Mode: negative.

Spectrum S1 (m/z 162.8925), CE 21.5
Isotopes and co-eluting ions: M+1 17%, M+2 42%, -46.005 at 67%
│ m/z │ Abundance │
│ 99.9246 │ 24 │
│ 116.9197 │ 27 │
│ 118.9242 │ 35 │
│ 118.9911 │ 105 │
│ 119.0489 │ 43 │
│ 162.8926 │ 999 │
Reads as inorganic or metal-containing ion. This scan alone may not settle the call. (p = 0.78). RT 628 s.

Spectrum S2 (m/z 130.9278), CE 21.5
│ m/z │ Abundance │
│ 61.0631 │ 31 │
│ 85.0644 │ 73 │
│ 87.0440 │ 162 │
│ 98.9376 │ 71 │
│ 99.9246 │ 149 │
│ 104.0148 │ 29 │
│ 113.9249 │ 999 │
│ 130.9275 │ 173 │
Reads as inorganic or metal-containing ion. (p = 0.80). RT 628 s.

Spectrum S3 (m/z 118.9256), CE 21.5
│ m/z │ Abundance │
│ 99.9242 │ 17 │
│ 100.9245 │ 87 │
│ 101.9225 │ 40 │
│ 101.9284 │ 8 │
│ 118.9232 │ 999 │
Reads as inorganic or metal-containing ion. (p = 0.80) The spectrum may be mixed. RT 629 s.

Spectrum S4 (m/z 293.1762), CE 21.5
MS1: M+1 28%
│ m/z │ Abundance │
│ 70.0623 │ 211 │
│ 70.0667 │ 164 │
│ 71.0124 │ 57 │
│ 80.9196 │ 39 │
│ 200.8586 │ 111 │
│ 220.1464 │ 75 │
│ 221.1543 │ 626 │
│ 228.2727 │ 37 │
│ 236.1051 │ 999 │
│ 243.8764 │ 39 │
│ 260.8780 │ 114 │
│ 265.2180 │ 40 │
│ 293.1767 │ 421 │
Best ion formula, uncertain: C17H25O4-. This scan alone may not settle the call. (p = 0.89). RT 629 s.
Fragment ions: m/z 221.1543 C14H21O2- (C3H4O2 lost) | m/z 236.1051 C13H16O4-• | m/z 293.1767 precursor

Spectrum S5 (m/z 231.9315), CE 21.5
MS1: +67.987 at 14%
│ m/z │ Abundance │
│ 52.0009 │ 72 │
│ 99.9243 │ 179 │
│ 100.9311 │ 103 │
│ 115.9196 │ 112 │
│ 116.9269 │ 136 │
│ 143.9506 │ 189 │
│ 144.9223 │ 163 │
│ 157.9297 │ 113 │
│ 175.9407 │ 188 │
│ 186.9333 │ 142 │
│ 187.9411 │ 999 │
Reads as inorganic or metal-containing ion. (p = 0.80). RT 629 s.

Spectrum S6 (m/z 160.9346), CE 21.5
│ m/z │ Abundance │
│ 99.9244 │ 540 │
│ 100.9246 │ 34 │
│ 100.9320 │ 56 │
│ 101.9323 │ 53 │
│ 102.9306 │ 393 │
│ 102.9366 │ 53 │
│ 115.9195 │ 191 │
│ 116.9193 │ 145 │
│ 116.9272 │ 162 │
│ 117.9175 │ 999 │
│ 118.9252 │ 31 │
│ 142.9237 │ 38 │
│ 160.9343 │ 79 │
Reads as inorganic or metal-containing ion. (p = 0.80) The spectrum may be mixed. RT 629 s.

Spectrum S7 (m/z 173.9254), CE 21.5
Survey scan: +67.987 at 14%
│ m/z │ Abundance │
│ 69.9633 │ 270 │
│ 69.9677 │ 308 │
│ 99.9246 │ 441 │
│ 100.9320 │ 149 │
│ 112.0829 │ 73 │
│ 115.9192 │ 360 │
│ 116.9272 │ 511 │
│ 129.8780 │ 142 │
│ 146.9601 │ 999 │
Reads as inorganic or metal-containing ion. (p = 0.80). RT 629 s.

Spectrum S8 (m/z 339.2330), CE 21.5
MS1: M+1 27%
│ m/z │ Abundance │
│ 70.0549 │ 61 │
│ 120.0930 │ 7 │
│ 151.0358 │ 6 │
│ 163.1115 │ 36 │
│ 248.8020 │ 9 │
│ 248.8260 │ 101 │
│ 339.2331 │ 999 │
Ion formula C23H31O2-; adduct and structure open. RT 630 s.

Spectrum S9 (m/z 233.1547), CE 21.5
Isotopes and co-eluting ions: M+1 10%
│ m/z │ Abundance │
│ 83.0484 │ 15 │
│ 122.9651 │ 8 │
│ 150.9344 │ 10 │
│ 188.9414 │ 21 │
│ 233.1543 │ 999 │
Best ion formula, uncertain: C15H21O2-. This ion alone may not settle the call. RT 630 s.

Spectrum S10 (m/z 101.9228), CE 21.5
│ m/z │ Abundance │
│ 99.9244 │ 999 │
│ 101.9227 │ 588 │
Reads as inorganic or metal-containing ion. This scan alone may not settle the call. (p = 0.78) The spectrum may be mixed. RT 630 s.

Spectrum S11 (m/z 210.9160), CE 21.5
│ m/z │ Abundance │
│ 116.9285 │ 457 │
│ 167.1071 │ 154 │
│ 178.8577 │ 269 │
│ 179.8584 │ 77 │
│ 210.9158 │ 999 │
Reads as inorganic or metal-containing ion. (p = 0.80). RT 631 s.

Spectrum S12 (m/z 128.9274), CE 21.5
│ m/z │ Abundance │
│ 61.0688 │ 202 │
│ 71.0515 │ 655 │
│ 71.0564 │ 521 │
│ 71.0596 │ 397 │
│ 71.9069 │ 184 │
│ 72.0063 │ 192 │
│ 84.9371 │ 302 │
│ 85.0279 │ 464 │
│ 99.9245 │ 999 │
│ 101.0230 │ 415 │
Reads as inorganic or metal-containing ion. This scan alone may not settle the call. (p = 0.78) The spectrum may be mixed. RT 631 s.

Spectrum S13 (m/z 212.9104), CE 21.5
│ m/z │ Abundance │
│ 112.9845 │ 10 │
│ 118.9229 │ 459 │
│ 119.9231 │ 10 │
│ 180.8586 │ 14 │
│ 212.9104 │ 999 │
Reads as inorganic or metal-containing ion. (p = 0.80). RT 632 s.

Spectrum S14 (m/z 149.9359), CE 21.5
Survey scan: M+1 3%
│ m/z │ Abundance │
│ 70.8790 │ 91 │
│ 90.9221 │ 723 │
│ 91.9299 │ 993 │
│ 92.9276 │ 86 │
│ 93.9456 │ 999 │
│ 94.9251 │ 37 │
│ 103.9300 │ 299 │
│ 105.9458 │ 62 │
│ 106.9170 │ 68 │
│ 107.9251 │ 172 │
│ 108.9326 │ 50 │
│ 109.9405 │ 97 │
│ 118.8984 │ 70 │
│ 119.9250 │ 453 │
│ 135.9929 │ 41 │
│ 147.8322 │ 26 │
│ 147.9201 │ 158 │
Reads as inorganic or metal-containing ion. (p = 0.80). RT 632 s.

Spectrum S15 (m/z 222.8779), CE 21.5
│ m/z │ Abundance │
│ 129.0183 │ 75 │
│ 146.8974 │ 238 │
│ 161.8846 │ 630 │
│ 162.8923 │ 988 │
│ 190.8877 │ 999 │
Reads as inorganic or metal-containing ion. (p = 0.80). RT 632 s.

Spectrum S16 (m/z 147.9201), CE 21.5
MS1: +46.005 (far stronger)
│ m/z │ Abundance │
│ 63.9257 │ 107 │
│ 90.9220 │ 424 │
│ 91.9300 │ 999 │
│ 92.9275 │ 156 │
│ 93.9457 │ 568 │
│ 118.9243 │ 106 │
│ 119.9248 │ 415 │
Reads as inorganic or metal-containing ion. (p = 0.80). RT 632 s.

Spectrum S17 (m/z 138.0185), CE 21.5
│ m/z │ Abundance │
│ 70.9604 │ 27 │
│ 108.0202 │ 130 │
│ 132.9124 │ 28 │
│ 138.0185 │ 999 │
Reads as inorganic or metal-containing ion. This scan alone may not settle the call. (p = 0.78). RT 632 s.

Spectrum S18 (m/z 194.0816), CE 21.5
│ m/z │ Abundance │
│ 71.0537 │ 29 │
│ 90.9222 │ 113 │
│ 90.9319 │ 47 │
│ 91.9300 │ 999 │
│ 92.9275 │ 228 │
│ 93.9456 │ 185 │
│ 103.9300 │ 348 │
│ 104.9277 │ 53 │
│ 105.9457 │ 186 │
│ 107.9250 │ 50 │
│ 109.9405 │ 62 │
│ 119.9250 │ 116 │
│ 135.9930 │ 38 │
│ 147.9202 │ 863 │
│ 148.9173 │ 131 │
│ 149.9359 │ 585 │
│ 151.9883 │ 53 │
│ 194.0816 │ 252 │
Reads as inorganic or metal-containing ion. (p = 0.80) The spectrum may be mixed. RT 633 s.

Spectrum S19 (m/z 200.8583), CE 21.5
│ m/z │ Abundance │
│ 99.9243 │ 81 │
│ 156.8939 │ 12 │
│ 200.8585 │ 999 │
Reads as inorganic or metal-containing ion. This scan alone may not settle the call. (p = 0.78). RT 633 s.

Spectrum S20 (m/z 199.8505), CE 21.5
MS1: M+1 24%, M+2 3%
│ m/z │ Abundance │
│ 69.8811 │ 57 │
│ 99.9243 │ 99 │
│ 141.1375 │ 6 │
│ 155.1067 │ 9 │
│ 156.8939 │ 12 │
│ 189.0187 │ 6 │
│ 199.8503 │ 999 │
Reads as inorganic or metal-containing ion. This scan alone may not settle the call. (p = 0.78). RT 633 s.

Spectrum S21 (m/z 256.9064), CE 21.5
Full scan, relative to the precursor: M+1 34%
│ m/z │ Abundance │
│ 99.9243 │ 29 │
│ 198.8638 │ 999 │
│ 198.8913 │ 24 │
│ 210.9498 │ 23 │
Reads as inorganic or metal-containing ion. This scan alone may not settle the call. (p = 0.78). RT 633 s.

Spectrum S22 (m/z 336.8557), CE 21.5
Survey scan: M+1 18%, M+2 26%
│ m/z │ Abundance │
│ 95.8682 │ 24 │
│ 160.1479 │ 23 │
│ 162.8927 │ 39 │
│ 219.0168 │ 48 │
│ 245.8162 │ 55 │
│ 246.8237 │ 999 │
Reads as inorganic or metal-containing ion. This scan alone may not settle the call. (p = 0.78). RT 634 s.

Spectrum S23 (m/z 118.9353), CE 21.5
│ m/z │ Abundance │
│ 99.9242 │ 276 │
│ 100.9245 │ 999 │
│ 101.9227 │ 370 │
Reads as inorganic or metal-containing ion. This scan alone may not settle the call. (p = 0.78) The spectrum may be mixed. RT 634 s.

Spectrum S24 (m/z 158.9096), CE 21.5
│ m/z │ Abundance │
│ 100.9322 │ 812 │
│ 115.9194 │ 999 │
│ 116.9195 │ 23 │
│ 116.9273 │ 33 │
Reads as inorganic or metal-containing ion. (p = 0.80) The spectrum may be mixed. RT 634 s.

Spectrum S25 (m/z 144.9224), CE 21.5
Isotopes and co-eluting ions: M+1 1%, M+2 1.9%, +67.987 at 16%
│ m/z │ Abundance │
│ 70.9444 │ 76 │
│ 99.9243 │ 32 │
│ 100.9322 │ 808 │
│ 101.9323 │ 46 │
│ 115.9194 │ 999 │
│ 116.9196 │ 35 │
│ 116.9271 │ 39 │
Reads as inorganic or metal-containing ion. (p = 0.80). RT 635 s.

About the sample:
Organism or sample type: Solanum lycopersicum
Mass spectrometer: Thermo Q Exactive Plus Orbitrap
Study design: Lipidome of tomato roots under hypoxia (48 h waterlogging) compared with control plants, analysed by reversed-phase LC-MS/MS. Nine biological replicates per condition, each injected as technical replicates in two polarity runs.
Sample: method: C30 reversed phase, negative mode; treatment: control (no waterlogging); strain: Moneymaker; extract: isopropanol/chloroform/methanol lipid extraction; material: roots
Dataset: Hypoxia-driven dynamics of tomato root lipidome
